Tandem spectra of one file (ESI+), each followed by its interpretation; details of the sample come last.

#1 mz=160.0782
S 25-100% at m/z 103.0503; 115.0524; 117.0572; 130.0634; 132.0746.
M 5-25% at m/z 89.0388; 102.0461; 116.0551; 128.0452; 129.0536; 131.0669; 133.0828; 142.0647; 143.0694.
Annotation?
Likely formula C10H9NO ([M+H]+, ion C10H10NO+). Estimated probability 0.76. It comes off at 2.2 min.
Peak formulas, by exact mass: 142.0647 C10H8N+ (H2O lost); 130.0634 C9H8N+ (CH2O lost); 115.0524 C9H7+ (CH3NO lost); 89.0388 C7H5+ (C3H5NO lost)

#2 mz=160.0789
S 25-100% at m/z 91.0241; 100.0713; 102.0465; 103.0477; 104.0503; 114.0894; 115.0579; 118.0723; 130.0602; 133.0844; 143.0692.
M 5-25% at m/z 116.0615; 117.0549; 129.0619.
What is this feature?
Precursor loses CH3NO to 115.0579. It comes off at 2.9 min.

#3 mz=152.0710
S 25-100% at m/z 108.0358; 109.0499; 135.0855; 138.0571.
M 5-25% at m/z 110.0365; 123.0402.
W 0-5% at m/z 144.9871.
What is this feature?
Ion formula probably C8H10NO2+. Estimated probability 0.74. It comes off at 2.7 min.

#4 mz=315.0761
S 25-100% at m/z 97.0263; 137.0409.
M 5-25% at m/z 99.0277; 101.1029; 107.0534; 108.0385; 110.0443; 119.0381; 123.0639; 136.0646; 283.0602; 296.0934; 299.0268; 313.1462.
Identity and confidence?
Formula candidates: C11H15N4O5S+ (score 0.12, explains 69%). It comes off at 2.8 min.

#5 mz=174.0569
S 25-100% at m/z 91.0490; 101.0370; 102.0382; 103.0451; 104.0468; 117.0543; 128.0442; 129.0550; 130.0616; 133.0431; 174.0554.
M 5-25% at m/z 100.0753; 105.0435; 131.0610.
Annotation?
Ion formula probably C10H8NO2+. A better scan would help confirm this. Much of the strong signal is not assigned to this ion. It comes off at 2.8 min.

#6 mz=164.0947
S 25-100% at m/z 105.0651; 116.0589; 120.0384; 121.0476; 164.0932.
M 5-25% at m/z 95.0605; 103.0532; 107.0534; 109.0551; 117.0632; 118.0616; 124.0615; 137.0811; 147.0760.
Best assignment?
Ion formula probably C7H10N5+. A better scan would help confirm this. Much of the strong signal is not assigned to this ion. It comes off at 2.9 min.

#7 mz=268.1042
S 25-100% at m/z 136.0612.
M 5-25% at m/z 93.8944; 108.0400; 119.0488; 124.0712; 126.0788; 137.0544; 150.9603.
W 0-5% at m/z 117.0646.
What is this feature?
Ion formula probably C10H14N5O4+. Estimated probability 0.74. It comes off at 2.6 min.
Peak formulas, by exact mass: 137.0544 C3H9N2O4+; 136.0612 C5H6N5+; 117.0646 C4H9N2O2+
Chance of each structure for C10H13N5O4 [M+H]+: 2-(6-aminopurin-9-yl)-5-methoxyoxolane-3,4-diol, COC1OC(n2cnc3c(N)ncnc32)C(O)C1O: 0.13; Adenosine, Nc1ncnc2c1ncn2C1OC(CO)C(O)C1O: 0.05; something else: 0.82

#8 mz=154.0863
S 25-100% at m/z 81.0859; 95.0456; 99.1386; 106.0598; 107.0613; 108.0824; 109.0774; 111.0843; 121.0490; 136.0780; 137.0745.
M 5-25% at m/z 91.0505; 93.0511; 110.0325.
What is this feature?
The ion is C8H12NO2+. Much of the strong signal is not assigned to this ion. It comes off at 2.8 min.

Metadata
Species: Bacteria (unidentified marine isolate)
Instrument: micrOTOF-Q II
Material: bacterial culture extract
Medium: A1 liquid medium
Method: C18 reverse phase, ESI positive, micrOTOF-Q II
Extract: ethyl acetate
Insecticidal activity class: C
Title: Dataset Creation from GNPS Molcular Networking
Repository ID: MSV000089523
